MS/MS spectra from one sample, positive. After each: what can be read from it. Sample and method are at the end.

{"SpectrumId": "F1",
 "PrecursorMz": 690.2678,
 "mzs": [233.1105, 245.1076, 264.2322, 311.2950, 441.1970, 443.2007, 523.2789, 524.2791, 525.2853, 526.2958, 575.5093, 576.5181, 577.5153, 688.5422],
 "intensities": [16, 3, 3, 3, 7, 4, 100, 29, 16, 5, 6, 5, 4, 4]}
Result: Formula candidates: C33H44N3O11S+, score 0.09. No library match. RT 10.6 min.

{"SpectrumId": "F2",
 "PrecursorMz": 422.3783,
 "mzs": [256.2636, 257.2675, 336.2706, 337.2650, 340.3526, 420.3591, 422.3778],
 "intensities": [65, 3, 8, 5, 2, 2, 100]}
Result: Ion formula probably C30H48N+. A better scan would help confirm this. RT 10.7 min.

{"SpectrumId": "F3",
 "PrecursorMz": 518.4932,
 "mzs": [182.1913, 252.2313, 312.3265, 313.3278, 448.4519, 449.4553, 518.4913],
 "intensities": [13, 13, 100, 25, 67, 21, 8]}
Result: Ion formula probably C34H64NO2+. A better scan would help confirm this. RT 10.7 min.
Peak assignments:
252.2313: C16H30NO+
312.3265: C20H42NO+
448.4519: C30H58NO+ (loss of C4H6O)
518.4913: C34H64NO2+ (precursor)

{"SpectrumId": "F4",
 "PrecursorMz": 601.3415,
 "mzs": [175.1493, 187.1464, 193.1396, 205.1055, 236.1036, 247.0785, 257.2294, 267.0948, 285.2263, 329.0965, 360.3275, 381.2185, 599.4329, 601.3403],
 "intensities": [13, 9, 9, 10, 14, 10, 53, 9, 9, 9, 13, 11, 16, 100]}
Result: Ion formula probably C36H51NaO4P+. Another ion of the same compound would help confirm this. RT 10.6 min.

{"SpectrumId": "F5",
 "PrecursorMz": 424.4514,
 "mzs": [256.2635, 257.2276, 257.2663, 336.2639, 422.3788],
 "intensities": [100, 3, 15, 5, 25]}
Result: C28H58NO+; most likely C28H57NO as [M+H]+. No structure assigned. RT 10.7 min.
Structure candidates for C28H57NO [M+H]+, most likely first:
N-dodecylhexadecanamide, CCCCCCCCCCCCCCCC(=O)NCCCCCCCCCCCC (21%)
other (79%)
Peak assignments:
256.2635: C16H34NO+ (loss of C12H24)

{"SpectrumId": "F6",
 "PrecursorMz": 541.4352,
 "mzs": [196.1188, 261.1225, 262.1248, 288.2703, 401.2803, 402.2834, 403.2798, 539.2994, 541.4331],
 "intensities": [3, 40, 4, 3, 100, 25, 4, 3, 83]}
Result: Ion formula probably C30H63NaO4P+. A better scan would help confirm this. RT 11.1 min.
Peak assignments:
261.1225: C10H23NaO4P+
401.2803: C20H43NaO4P+ (loss of C10H20)
541.4331: C30H63NaO4P+ (precursor)

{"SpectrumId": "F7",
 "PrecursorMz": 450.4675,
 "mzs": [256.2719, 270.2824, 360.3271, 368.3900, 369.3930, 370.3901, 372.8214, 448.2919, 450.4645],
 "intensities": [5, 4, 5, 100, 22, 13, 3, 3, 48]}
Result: C30H60NO+; most likely C30H59NO as [M+H]+. No structure assigned. Class: Fatty Acyls. RT 11.6 min.
Peak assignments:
368.3900: C24H50NO+ (loss of C6H10)
450.4645: C30H60NO+ (precursor)

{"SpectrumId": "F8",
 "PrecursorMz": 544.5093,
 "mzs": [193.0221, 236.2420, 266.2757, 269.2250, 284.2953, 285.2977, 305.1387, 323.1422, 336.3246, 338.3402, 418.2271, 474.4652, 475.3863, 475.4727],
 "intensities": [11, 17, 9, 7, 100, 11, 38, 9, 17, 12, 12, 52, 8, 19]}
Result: Ion formula probably C36H66NO2+. RT 10.8 min.
Peak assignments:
269.2250: C20H29+
284.2953: C18H38NO+
336.3246: C22H42NO+
338.3402: C22H44NO+
474.4652: C32H60NO+ (loss of C4H6O)

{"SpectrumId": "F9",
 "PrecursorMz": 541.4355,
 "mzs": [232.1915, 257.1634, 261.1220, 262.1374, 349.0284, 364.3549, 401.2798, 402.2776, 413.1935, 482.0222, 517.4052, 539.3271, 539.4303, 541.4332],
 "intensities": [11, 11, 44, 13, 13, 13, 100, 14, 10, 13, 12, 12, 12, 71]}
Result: Ion formula probably C30H63NaO4P+. A better scan would help confirm this. RT 11.0 min.
Peak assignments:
261.1220: C10H23NaO4P+
401.2798: C20H43NaO4P+ (loss of C10H20)
541.4332: C30H63NaO4P+ (precursor)

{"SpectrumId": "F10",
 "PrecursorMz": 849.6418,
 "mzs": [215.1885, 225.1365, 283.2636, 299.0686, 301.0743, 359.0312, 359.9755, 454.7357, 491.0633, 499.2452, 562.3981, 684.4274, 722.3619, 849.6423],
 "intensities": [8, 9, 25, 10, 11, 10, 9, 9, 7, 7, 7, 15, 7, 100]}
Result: Ion formula probably C48H90NaO10+. Another ion of the same compound would help confirm this. RT 11.7 min.

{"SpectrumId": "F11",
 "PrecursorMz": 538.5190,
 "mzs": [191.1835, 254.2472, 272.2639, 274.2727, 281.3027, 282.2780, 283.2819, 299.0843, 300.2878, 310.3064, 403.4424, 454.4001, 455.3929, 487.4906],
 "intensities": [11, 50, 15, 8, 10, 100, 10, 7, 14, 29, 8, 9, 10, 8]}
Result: A weak lead: Cer 34:1;O2, C34H67NO3, [M+H]+. RT 12.0 min.
Peak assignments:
254.2472: C16H32NO+
274.2727: C16H36NO2+
282.2780: C18H36NO+

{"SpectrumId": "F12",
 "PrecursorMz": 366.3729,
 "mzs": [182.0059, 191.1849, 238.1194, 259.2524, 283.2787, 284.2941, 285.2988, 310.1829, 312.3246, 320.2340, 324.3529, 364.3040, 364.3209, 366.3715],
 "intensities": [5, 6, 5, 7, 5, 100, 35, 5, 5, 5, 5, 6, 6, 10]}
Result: Ion formula probably C24H48NO+. RT 10.6 min.
Peak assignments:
284.2941: C18H38NO+ (loss of C6H10)
312.3246: C20H42NO+ (loss of C4H6)
366.3715: C24H48NO+ (precursor)

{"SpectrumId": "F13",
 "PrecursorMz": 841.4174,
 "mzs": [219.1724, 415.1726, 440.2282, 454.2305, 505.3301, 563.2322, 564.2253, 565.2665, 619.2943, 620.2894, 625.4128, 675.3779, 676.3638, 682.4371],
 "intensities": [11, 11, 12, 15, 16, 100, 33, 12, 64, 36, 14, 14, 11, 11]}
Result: Ion formula probably C49H61O12+. A better scan would help confirm this. RT 10.8 min.

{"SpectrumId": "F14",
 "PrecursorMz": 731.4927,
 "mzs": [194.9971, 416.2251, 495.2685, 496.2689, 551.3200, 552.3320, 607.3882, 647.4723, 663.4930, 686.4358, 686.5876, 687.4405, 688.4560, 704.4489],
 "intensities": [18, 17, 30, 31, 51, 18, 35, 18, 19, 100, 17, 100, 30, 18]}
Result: Precursor loses C2H7N to 686.4358. No confident formula. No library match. RT 11.4 min.

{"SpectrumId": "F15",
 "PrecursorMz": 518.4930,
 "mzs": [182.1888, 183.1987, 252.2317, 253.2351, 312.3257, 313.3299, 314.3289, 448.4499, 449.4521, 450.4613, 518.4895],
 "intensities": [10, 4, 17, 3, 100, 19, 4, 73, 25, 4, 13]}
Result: Ion formula probably C34H64NO2+. A better scan would help confirm this. RT 10.7 min.
Peak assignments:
252.2317: C16H30NO+
312.3257: C20H42NO+
448.4499: C30H58NO+ (loss of C4H6O)
518.4895: C34H64NO2+ (precursor)

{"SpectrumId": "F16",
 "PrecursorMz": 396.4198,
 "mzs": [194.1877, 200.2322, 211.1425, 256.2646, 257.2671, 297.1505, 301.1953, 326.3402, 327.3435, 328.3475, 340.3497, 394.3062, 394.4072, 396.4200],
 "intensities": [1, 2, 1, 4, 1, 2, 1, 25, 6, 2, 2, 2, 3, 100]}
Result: Ion formula probably C26H54NO+. A better scan would help confirm this. RT 10.7 min.
Structure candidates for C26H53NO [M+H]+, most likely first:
N-butyldocosanamide, CCCCCCCCCCCCCCCCCCCCCC(=O)NCCCC (11%)
N-tert-butyldocosanamide, CCCCCCCCCCCCCCCCCCCCCC(=O)NC(C)(C)C (6%)
N-(2-methylpropyl)docosanamide, CCCCCCCCCCCCCCCCCCCCCC(=O)NCC(C)C (6%)
N-octadecyloctanamide, CCCCCCCCCCCCCCCCCCNC(=O)CCCCCCC (3%)
other (74%)
Peak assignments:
326.3402: C21H44NO+ (loss of C5H10)
396.4200: C26H54NO+ (precursor)

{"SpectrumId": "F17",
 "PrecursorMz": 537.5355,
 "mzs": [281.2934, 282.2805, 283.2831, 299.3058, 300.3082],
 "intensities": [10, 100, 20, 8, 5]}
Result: The ion is C34H69N2O2+. A better scan would help confirm this. RT 11.3 min.

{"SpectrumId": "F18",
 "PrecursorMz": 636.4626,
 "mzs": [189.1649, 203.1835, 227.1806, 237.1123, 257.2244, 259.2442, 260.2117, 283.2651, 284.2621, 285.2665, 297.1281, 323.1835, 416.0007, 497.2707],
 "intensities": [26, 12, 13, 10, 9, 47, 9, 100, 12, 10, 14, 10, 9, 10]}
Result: Ion formula probably C40H62NO5+. A better scan would help confirm this. RT 11.1 min.

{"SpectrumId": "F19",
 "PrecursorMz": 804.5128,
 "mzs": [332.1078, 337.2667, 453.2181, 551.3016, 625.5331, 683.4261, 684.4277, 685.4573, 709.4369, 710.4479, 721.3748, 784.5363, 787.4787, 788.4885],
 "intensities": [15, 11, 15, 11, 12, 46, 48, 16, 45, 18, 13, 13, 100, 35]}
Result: Ion formula probably C41H74NO14+. Another ion of the same compound would help confirm this. RT 11.7 min.
Peak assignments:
332.1078: C24H14NO+
683.4261: C36H61NO11+•
709.4369: C35H65O14+ (loss of C6H9N)
710.4479: C38H64NO11+ (loss of C3H10O3)
788.4885: C41H72O14+•

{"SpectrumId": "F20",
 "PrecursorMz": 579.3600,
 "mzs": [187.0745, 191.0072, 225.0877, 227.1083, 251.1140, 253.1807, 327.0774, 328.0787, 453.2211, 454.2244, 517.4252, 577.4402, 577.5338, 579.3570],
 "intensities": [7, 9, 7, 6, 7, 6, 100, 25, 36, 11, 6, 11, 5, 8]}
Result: Ion formula probably C36H52O4P+. RT 10.5 min.
Structure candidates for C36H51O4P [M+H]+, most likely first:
bis(2-nonylphenyl) phenyl phosphate, CCCCCCCCCc1ccccc1OP(=O)(Oc1ccccc1)Oc1ccccc1CCCCCCCCC (15%)
bis(4-nonylphenyl) phenyl phosphate, CCCCCCCCCc1ccc(OP(=O)(Oc2ccccc2)Oc2ccc(CCCCCCCCC)cc2)cc1 (7%)
other (78%)
Peak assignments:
327.0774: C18H16O4P+
579.3570: C36H52O4P+ (precursor)

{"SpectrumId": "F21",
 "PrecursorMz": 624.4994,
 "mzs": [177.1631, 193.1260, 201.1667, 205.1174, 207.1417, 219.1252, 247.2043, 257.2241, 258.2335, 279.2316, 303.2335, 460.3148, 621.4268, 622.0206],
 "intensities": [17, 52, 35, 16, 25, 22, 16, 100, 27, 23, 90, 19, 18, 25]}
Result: Ion formula probably C40H66NO4+. A better scan would help confirm this. RT 11.3 min.

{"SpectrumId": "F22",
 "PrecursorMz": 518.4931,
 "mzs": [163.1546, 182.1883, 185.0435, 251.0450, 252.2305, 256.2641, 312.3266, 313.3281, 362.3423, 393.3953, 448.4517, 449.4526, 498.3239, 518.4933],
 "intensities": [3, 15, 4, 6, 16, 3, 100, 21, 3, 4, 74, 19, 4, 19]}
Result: Ion formula probably C34H64NO2+. A better scan would help confirm this. RT 10.7 min.
Peak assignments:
312.3266: C20H42NO+
448.4517: C30H58NO+ (loss of C4H6O)
518.4933: C34H64NO2+ (precursor)

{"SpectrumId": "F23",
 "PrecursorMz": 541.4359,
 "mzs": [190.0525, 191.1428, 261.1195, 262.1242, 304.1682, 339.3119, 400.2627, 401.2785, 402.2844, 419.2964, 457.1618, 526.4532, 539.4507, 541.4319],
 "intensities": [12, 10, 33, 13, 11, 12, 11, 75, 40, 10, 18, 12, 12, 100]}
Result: Ion formula probably C30H63NaO4P+. A better scan would help confirm this. RT 11.1 min.

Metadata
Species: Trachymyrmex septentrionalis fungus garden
Mass spectrometer: maXis
Material: fungus garden
Extract: dichloromethane/methanol
Method: C18 reversed phase, ESI, maXis Q-TOF
Project: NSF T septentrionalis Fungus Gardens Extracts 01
